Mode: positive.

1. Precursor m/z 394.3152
[57.0697, 243] [C4H9+] | [59.0489, 98] [C3H7O+] | [69.0697, 35] | [71.0853, 178] [C5H11+] | [85.1009, 162] [C6H13+] | [87.0437, 401] [C4H7O2+] | [89.0594, 455] [C4H9O2+] | [99.1166, 33] | [107.0700, 51] [C4H11O3+] | [121.1008, 27] | [133.0854, 288] [C6H13O3+] | [151.0965, 45] [C6H15O4+] | [177.1112, 65] [C8H17O4+] | [195.1221, 415] [C8H19O5+] | [199.1690, 58] [C12H23O2+] | [227.2000, 1000] | [228.2032, 107] | [349.2937, 56] [C19H41O5+]
ID: C20H44NO6+; most likely C20H40O6 as [M+NH4]+. No structure assigned. RT 291 s.
Ranked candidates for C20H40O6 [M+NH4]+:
2-[2-[2-(2-hydroxyethoxy)ethoxy]ethoxy]ethyl dodecanoate, CCCCCCCCCCCC(=O)OCCOCCOCCOCCO, p=27%
something else, p=73%

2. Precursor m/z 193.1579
[46.0650, 346] | [57.0333, 99] [C3H5O+] | [57.0697, 221] [C4H9+] | [59.0489, 1000] [C3H7O+] | [73.0282, 93] | [81.0696, 88] [C6H9+] | [87.0438, 107] | [93.0695, 87] [C7H9+] | [107.0851, 89] [C8H11+] | [119.0852, 123] [C9H11+] | [133.1007, 207] [C10H13+] | [135.1163, 202] [C10H15+] | [137.0592, 88] | [147.1164, 123] [C11H15+] | [167.0551, 131] | [175.1110, 109] | [175.1476, 203] [C13H19+] | [193.1580, 490] [precursor]
ID: C13H21O+; most likely C13H20O as [M+H]+. No structure assigned. RT 294 s.

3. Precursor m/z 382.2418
[57.0697, 83] [C4H9+] | [59.0489, 182] [C3H7O+] | [69.0697, 30] | [71.0852, 62] [C5H11+] | [73.0281, 27] | [85.1008, 36] | [87.0437, 1000] [C4H7O2+] | [89.0593, 232] [C4H9O2+] | [90.0627, 38] | [101.0593, 109] [C5H9O2+] | [115.0749, 42] [C6H11O2+] | [117.0906, 51] [C6H13O2+] | [133.0854, 88] [C6H13O3+] | [134.0886, 29] | [143.1063, 29] | [171.1375, 265] [C10H19O2+] | [195.1224, 44] [C8H19O5+] | [196.1256, 50]
ID: Tentative composition C17H36NO8+. The call may need more than this one scan. RT 295 s.

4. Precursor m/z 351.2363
[57.0697, 343] [C4H9+] | [59.0490, 124] [C3H7O+] | [71.0853, 328] [C5H11+] | [73.0282, 44] [C3H5O2+] | [85.1009, 289] [C6H13+] | [87.0437, 521] [C4H7O2+] | [89.0594, 715] [C4H9O2+] | [101.0593, 883] [C5H9O2+] | [107.0700, 53] [C4H11O3+] | [115.0749, 44] [C6H11O2+] | [133.0855, 305] [C6H13O3+] | [151.0960, 378] [C6H15O4+] | [177.1118, 40] | [195.1221, 134] [C8H19O5+] | [227.1999, 1000] [C14H27O2+] | [228.2032, 220] | [264.8722, 38] | [335.2775, 59]
ID: C17H35O7+; most likely C17H34O7 as [M+H]+. No structure assigned. RT 296 s.

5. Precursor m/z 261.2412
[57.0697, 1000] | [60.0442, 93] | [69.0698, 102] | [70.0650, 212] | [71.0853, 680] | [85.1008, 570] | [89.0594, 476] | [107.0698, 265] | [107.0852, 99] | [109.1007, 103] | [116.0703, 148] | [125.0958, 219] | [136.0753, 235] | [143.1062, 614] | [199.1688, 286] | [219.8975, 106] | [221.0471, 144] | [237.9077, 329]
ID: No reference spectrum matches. No confident formula. By mass alone: 107.0698 C4H11O3+, 89.0594 C4H9O2+, 85.1008 C6H13+, 71.0853 C5H11+, 60.0442 C2H6NO+, 57.0697 C4H9+. Possible markers: 89.0594 (polyethylene glycol unit). RT 296 s.

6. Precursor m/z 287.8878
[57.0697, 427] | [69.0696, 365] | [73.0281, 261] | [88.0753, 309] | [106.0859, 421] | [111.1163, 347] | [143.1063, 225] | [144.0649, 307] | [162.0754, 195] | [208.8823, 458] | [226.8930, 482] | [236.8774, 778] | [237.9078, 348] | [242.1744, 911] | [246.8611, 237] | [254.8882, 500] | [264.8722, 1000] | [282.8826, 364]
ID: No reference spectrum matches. No confident formula. By mass alone: 73.0281 C3H5O2+, 69.0696 C5H9+, 57.0697 C4H9+. RT 298 s.

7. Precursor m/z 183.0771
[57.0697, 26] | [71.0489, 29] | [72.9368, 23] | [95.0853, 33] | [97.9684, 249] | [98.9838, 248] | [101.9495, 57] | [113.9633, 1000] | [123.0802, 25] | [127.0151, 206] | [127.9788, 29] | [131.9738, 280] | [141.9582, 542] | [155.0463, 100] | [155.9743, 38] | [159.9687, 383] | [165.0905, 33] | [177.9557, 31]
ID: Tentative composition C6H16O4P+. Some main peaks are unassigned, so the spectrum may be mixed. RT 299 s.

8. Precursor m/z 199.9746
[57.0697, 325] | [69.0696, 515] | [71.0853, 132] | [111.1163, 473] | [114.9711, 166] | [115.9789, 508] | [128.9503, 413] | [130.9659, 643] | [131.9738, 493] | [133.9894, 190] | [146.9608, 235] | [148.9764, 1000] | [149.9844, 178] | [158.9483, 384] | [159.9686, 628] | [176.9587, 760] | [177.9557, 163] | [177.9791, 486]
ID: Likely inorganic or metal-containing ion. RT 300 s.

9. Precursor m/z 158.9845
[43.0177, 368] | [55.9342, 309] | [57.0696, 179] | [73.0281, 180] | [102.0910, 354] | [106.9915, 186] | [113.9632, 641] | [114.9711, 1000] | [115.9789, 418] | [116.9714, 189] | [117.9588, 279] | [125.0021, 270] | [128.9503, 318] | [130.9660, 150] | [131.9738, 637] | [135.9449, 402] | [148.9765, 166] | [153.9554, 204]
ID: Probably not a sample metabolite as such: iron adduct ion, FeC3H7N2O2+. RT 301 s.

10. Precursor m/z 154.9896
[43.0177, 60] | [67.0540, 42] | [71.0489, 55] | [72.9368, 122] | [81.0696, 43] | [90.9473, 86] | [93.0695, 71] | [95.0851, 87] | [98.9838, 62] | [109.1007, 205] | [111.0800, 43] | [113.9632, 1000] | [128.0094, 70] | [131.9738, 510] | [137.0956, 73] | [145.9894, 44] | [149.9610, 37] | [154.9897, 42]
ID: Probably not a sample metabolite as such: iron adduct ion, FeC4H7N2O+. RT 301 s.

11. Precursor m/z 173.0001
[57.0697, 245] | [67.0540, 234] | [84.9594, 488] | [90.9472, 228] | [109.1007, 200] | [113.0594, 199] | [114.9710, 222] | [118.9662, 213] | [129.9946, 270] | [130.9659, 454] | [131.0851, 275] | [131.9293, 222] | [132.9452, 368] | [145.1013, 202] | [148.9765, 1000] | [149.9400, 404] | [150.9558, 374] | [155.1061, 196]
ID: Probably not a sample metabolite as such: iron adduct ion, FeC4H9N2O2+. This scan alone may not settle the call. RT 302 s.

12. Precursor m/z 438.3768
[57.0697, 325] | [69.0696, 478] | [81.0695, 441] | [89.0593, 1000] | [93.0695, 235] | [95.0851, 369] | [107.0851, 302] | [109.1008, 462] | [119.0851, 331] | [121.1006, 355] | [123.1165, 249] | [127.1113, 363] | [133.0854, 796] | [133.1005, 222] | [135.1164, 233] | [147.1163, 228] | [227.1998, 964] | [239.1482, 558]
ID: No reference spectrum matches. No confident formula. By mass alone: 147.1163 C11H15+, 135.1164 C10H15+, 133.1005 C10H13+, 133.0854 C6H13O3+, 127.1113 C8H15O+, 123.1165 C9H15+, 121.1006 C9H13+, 119.0851 C9H11+, 109.1008 C8H13+, 107.0851 C8H11+, 95.0851 C7H11+, 93.0695 C7H9+, 89.0593 C4H9O2+, 81.0695 C6H9+, 69.0696 C5H9+, 57.0697 C4H9+. Possible markers: 133.0854 (polyethylene glycol unit), 89.0593 (polyethylene glycol unit). RT 302 s.

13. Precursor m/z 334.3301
[57.0697, 292] [C4H9+] | [59.0490, 24] | [71.0853, 270] [C5H11+] | [73.0282, 35] | [73.0646, 41] [C4H9O+] | [85.1008, 239] [C6H13+] | [87.0438, 56] [C4H7O2+] | [89.0594, 1000] | [90.0627, 16] | [97.1009, 19] | [99.1165, 39] | [107.0697, 52] [C4H11O3+] | [133.0855, 316] | [151.0960, 414] | [177.1115, 16] | [195.1221, 39] | [228.2033, 28] | [319.2832, 38]
ID: [M+NH4]+ of C19H40O3; a weak lead is 2-(2-pentadecoxyethoxy)ethanol, CCCCCCCCCCCCCCCOCCOCCO or something close to it. RT 302 s.
Ranked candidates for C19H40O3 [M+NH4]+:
2-(2-pentadecoxyethoxy)ethanol, CCCCCCCCCCCCCCCOCCOCCO, p=61%
something else, p=39%

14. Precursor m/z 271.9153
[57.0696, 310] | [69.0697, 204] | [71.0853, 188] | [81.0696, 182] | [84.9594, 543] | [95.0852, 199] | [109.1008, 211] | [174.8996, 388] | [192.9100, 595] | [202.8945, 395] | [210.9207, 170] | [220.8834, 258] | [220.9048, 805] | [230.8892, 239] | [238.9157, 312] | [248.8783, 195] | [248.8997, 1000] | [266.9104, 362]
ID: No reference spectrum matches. No confident formula. By mass alone: 71.0853 C5H11+, 69.0697 C5H9+, 57.0696 C4H9+. RT 303 s.

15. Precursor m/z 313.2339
[57.0697, 50] [C4H9+] | [69.0697, 49] [C5H9+] | [73.0282, 553] [C3H5O2+] | [81.0696, 52] [C6H9+] | [89.0593, 231] | [91.0538, 169] [C7H7+] | [133.0855, 173] | [133.1008, 57] [C10H13+] | [149.0228, 81] | [191.1427, 140] | [230.8892, 51] | [239.1481, 134] | [240.1517, 53] | [248.8998, 144] | [266.9102, 49] | [290.1037, 57] | [308.8985, 70] | [313.2339, 1000] [precursor]
ID: C16H34NaO4+; most likely C16H34O4 as [M+Na]+. No structure assigned. Another ion of the same compound would help confirm this. RT 304 s.

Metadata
Organism: Archangium primigenium
MS platform: Orbitrap Fusion
Sample metadata: method: Orbitrap Fusion
Dataset: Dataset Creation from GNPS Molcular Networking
